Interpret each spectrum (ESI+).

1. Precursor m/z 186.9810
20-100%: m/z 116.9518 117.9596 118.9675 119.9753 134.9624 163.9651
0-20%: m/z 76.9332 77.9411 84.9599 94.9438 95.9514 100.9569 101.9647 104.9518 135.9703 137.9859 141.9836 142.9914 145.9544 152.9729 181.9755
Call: Reads as inorganic or metal-containing ion. Estimated probability 0.80. Observed at 8.1 min.

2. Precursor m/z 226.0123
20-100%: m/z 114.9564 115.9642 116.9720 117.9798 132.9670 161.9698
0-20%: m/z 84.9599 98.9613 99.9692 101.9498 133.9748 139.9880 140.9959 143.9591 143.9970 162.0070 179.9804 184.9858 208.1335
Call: Reads as inorganic or metal-containing ion. Estimated probability 0.80. Observed at 8.1 min.

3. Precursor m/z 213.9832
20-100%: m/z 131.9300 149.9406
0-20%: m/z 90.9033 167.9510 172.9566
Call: Reads as inorganic or metal-containing ion. Estimated probability 0.80. Observed at 8.1 min.

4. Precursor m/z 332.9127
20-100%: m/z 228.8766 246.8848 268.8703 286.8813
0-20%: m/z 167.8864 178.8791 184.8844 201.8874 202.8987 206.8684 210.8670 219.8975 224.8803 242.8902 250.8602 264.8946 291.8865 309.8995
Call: Reads as inorganic or metal-containing ion. Estimated probability 0.80. Observed at 8.1 min.

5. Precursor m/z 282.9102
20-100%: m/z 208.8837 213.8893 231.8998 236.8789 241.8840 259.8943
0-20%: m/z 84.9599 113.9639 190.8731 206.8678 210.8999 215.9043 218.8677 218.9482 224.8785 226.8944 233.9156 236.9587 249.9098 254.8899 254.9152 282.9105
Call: Reads as inorganic or metal-containing ion. Estimated probability 0.80. Observed at 8.1 min.

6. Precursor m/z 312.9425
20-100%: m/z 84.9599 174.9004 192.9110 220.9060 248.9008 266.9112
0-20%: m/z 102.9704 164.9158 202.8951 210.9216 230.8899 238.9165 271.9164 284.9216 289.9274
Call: Reads as inorganic or metal-containing ion. Estimated probability 0.80. Observed at 8.1 min.

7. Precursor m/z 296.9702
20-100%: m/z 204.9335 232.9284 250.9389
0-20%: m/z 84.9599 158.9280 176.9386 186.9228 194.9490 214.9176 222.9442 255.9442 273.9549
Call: Reads as inorganic or metal-containing ion. Estimated probability 0.80. Observed at 8.1 min.

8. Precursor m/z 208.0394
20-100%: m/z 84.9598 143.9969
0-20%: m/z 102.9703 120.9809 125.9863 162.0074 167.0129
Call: Likely calcium adduct ion: CaC7H10N3O2+. Estimated probability 0.80. Observed at 8.1 min.

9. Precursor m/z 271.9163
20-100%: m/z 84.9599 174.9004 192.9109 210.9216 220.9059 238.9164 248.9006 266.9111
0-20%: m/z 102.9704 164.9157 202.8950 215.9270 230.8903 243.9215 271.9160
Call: Reads as inorganic or metal-containing ion. Estimated probability 0.80. Observed at 8.2 min.

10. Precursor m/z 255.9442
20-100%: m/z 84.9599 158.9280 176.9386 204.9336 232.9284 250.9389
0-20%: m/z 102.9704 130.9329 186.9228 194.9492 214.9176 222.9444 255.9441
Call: Reads as inorganic or metal-containing ion. Estimated probability 0.80. Observed at 8.2 min.

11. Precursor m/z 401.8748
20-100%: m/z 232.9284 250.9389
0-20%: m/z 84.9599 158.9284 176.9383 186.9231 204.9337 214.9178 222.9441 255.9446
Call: Reads as inorganic or metal-containing ion. Estimated probability 0.80. Observed at 8.2 min.

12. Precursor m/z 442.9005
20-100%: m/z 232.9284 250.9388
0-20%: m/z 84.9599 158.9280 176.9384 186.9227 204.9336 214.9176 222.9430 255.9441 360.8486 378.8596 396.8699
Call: Reads as inorganic or metal-containing ion. Estimated probability 0.80. Observed at 8.2 min.

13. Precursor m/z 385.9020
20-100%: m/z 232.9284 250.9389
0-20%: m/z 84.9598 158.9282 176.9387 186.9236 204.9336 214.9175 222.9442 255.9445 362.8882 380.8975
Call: Reads as inorganic or metal-containing ion. Estimated probability 0.80. Observed at 8.2 min.

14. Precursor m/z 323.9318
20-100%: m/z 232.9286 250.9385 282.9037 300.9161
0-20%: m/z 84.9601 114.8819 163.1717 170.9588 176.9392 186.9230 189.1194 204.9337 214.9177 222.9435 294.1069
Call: Reads as inorganic or metal-containing ion. Estimated probability 0.80. Observed at 8.2 min.

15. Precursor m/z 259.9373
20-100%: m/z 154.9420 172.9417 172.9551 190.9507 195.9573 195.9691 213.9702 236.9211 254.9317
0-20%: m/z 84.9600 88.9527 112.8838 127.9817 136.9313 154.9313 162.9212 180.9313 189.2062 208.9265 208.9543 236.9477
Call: Reads as inorganic or metal-containing ion. Estimated probability 0.65. Observed at 8.2 min.

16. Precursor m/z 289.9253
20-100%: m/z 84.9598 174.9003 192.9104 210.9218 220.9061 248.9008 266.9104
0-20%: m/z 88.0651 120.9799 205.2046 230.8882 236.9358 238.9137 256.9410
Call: Reads as inorganic or metal-containing ion. Estimated probability 0.80. Observed at 8.2 min.

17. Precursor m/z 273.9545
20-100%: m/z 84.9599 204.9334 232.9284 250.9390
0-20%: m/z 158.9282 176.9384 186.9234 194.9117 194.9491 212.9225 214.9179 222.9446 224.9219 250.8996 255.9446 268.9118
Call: Reads as inorganic or metal-containing ion. Estimated probability 0.80. Observed at 8.2 min.

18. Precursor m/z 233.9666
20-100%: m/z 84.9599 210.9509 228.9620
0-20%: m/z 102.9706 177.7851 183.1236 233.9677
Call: Reads as inorganic or metal-containing ion. Estimated probability 0.80. Observed at 8.3 min.

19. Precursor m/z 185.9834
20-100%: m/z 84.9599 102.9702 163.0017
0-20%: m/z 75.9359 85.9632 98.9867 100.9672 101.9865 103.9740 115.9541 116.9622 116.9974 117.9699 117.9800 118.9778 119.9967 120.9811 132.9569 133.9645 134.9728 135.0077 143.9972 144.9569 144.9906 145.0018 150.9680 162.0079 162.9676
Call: Reads as inorganic or metal-containing ion. Estimated probability 0.80. Observed at 8.3 min.

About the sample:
Acquired on: Q-Exactive
Run type: pooled QC
Dataset: DOM Scripps Pier - 02162016 - concentration
Keywords: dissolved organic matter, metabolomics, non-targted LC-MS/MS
